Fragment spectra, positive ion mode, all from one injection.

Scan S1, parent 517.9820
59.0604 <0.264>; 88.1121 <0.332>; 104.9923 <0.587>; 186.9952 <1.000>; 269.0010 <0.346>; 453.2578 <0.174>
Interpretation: Likely salt cluster ion: C10H15NO13Na7+. The spectrum may be mixed. Elutes at 26.4 min. Collision energy 30.

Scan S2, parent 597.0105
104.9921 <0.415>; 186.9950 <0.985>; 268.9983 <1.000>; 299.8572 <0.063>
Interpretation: Likely salt cluster ion: C14H21O14Na8+. Elutes at 26.4 min. Collision energy 30.

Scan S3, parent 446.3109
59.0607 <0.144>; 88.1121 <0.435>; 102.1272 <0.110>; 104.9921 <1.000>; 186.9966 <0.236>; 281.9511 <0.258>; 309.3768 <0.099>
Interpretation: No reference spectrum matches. No formula scored well. Low-mass fragments fit 102.1272 C6H16N+, 88.1121 C5H14N+, 59.0607 C2H7N2+. The spectrum may be mixed. Elutes at 26.4 min. Collision energy 30.

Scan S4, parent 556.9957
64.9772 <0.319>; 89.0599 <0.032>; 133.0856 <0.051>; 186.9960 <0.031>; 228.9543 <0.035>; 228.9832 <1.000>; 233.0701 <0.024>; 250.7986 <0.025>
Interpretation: Reads as inorganic or metal-containing ion. Elutes at 26.4 min. Collision energy 30.

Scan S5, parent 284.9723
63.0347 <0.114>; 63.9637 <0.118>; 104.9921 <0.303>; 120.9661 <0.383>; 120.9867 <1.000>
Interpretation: Reads as inorganic or metal-containing ion. The spectrum may be mixed. Elutes at 26.4 min. Collision energy 30.

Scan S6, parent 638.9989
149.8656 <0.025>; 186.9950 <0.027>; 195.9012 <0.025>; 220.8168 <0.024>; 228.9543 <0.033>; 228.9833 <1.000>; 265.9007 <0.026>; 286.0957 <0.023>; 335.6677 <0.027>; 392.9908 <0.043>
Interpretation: Reads as inorganic or metal-containing ion. Elutes at 26.4 min. Collision energy 30.

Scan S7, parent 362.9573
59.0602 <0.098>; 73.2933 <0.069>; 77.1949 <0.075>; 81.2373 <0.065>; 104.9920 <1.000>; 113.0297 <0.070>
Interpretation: Likely salt cluster ion: C2H11O9Na8+. This scan alone may not settle the call. Elutes at 26.4 min. Collision energy 30.

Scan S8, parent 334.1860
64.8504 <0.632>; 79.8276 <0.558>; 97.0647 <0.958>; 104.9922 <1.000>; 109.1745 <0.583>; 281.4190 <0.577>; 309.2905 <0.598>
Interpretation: Composition C15H28NO7+; not identified further. This scan alone may not settle the call. Much of the strong signal is not assigned to this ion. The spectrum may be mixed. Elutes at 26.4 min. Collision energy 30.

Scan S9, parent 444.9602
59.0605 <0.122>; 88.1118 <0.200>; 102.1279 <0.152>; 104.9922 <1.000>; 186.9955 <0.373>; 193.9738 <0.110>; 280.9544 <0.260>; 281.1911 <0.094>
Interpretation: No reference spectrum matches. No formula scored well. Low-mass fragments fit 102.1279 C6H16N+, 88.1118 C5H14N+, 59.0605 C2H7N2+. The spectrum may be mixed. Elutes at 26.4 min. Collision energy 30.

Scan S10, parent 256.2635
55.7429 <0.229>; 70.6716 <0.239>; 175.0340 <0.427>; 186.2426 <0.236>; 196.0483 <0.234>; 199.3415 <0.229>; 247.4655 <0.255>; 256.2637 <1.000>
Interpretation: Best ion formula, uncertain: C16H34NO+. May be an in-source fragment. Much of the strong signal is not assigned to this ion. The spectrum may be mixed. Elutes at 26.4 min. Collision energy 30.

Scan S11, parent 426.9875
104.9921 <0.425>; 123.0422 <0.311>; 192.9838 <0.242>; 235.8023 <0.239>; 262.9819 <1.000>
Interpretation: Reads as inorganic or metal-containing ion. The spectrum may be mixed. Elutes at 26.4 min. Collision energy 30.

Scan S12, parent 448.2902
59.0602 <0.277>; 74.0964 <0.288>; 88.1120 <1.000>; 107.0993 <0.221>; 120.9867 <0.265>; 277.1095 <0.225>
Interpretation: Composition C22H42NO8+; not identified further. This scan alone may not settle the call. Elutes at 26.4 min. Collision energy 30.

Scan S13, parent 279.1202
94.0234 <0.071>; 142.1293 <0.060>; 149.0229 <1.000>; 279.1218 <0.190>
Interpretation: Best ion formula, uncertain: C13H20NaO5+. This ion alone may not settle the call. The spectrum may be mixed. Elutes at 26.4 min. Collision energy 30.
Fragment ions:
279.1218: C13H20NaO5+ precursor
149.0229: C8H5O3+

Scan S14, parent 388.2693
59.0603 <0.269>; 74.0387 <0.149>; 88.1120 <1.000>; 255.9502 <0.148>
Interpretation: Best ion formula, uncertain: C20H38NO6+. This ion alone may not settle the call. Elutes at 26.4 min. Collision energy 30.
Fragment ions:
88.1120: C5H14N+

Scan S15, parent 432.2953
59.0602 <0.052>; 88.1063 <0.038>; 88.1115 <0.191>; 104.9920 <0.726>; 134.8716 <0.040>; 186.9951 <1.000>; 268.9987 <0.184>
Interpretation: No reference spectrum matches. No formula scored well. Low-mass fragments fit 88.1115 C5H14N+, 59.0602 C2H7N2+. The spectrum may be mixed. Elutes at 26.4 min. Collision energy 30.

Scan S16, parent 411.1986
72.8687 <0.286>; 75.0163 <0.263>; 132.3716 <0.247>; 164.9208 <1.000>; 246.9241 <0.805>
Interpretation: Best ion formula, uncertain: C19H32NaO8+. This ion alone may not settle the call. Much of the strong signal is not assigned to this ion. The spectrum may be mixed. Elutes at 26.4 min. Collision energy 30.

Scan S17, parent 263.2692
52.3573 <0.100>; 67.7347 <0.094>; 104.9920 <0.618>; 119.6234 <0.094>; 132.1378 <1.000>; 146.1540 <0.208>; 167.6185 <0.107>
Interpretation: Best ion formula, uncertain: C14H35N2O2+. This scan alone may not settle the call. The spectrum may be mixed. Elutes at 26.4 min. Collision energy 30.
Fragment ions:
146.1540: C8H20NO+
132.1378: C7H18NO+

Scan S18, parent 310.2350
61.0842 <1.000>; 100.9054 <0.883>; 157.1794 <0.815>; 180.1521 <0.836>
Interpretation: Composition C16H33NNaO3+; not identified further. This ion alone may not settle the call. Much of the strong signal is not assigned to this ion. The spectrum may be mixed. Elutes at 26.4 min. Collision energy 30.

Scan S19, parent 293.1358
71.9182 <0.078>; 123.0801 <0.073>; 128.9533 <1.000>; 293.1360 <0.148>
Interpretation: Best ion formula, uncertain: C14H22NaO5+. This ion alone may not settle the call. Much of the strong signal is not assigned to this ion. The spectrum may be mixed. Elutes at 26.4 min. Collision energy 30.

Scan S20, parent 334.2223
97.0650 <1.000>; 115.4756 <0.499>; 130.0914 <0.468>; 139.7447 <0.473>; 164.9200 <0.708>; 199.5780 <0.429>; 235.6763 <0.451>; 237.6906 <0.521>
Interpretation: Best ion formula, uncertain: C16H32NO6+. Much of the strong signal is not assigned to this ion. The spectrum may be mixed. Elutes at 26.4 min. Collision energy 30.

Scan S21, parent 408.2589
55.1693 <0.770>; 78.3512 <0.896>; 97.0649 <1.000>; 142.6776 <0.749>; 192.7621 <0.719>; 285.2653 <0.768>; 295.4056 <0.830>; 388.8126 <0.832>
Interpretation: Best ion formula, uncertain: C19H38NO8+. This scan alone may not settle the call. Much of the strong signal is not assigned to this ion. Elutes at 26.4 min. Collision energy 30.

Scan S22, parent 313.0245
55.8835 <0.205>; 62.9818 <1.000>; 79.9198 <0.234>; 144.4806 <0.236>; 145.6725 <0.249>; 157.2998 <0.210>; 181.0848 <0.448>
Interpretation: Reads as inorganic or metal-containing ion. This scan alone may not settle the call. The spectrum may be mixed. Elutes at 26.4 min. Collision energy 30.

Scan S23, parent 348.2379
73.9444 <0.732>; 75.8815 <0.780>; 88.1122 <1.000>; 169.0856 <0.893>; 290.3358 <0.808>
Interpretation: Composition C17H34NO6+; not identified further. Much of the strong signal is not assigned to this ion. Elutes at 26.4 min. Collision energy 30.

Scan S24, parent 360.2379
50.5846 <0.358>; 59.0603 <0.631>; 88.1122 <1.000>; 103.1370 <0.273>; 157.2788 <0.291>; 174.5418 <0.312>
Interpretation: Best ion formula, uncertain: C18H34NO6+. Much of the strong signal is not assigned to this ion. Elutes at 26.4 min. Collision energy 30.

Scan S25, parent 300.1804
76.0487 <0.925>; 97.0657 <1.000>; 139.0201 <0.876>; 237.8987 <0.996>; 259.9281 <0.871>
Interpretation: Best ion formula, uncertain: C15H26NO5+. This ion alone may not settle the call. Much of the strong signal is not assigned to this ion. Elutes at 26.4 min. Collision energy 30.

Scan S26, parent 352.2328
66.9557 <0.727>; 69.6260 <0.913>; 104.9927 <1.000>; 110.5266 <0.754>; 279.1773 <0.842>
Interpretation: Best ion formula, uncertain: C16H34NO7+. This ion alone may not settle the call. Much of the strong signal is not assigned to this ion. Elutes at 26.5 min. Collision energy 30.

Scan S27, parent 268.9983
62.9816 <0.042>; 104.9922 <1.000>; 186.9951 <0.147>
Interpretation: Likely salt cluster ion: C6H9O6Na4+. Elutes at 26.5 min. Collision energy 30.

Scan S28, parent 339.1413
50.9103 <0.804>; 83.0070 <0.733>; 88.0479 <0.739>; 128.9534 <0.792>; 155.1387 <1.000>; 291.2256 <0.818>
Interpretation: Composition C15H24NaO7+; not identified further. This ion alone may not settle the call. Much of the strong signal is not assigned to this ion. Elutes at 26.5 min. Collision energy 30.

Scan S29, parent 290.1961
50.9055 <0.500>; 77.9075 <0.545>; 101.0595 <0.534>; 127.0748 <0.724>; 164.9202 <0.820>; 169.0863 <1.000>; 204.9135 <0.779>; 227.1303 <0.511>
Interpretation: Best ion formula, uncertain: C14H28NO5+. This ion alone may not settle the call. Much of the strong signal is not assigned to this ion. Elutes at 26.5 min. Collision energy 30.

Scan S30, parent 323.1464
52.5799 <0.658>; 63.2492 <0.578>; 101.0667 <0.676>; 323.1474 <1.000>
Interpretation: Best ion formula, uncertain: C15H24NaO6+. This ion alone may not settle the call. Much of the strong signal is not assigned to this ion. Elutes at 26.5 min. Collision energy 30.

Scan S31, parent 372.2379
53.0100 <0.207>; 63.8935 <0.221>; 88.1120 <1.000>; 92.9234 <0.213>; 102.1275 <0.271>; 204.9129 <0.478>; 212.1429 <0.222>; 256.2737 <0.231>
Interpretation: Best ion formula, uncertain: C19H34NO6+. This ion alone may not settle the call. Much of the strong signal is not assigned to this ion. The spectrum may be mixed. Elutes at 26.5 min. Collision energy 30.

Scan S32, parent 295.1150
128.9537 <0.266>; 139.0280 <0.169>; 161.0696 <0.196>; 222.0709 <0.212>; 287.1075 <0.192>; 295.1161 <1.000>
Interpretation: Best ion formula, uncertain: C13H20NaO6+. This ion alone may not settle the call. The spectrum may be mixed. Elutes at 26.5 min. Collision energy 30.

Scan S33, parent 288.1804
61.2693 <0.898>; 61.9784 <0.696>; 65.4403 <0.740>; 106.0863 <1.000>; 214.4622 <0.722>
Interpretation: Composition C14H26NO5+; not identified further. This scan alone may not settle the call. Much of the strong signal is not assigned to this ion. Elutes at 26.5 min. Collision energy 30.

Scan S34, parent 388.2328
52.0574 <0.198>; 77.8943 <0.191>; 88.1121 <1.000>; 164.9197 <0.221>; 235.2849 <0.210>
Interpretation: Best ion formula, uncertain: C19H34NO7+. This ion alone may not settle the call. The spectrum may be mixed. Elutes at 26.5 min. Collision energy 30.
Fragment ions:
88.1121: C5H14N+

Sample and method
Organism: Caenorhabditis elegans
Instrument: Thermo Orbitrap ID-X Tribrid
Material: whole worms (day 1 adults)
Time: day 1 adult
Method: positive mode lipidomics, C18
Genotype: osm-8(dr170) mutant
Medium: NGM plates with OP50, 51 mM NaCl
Sample: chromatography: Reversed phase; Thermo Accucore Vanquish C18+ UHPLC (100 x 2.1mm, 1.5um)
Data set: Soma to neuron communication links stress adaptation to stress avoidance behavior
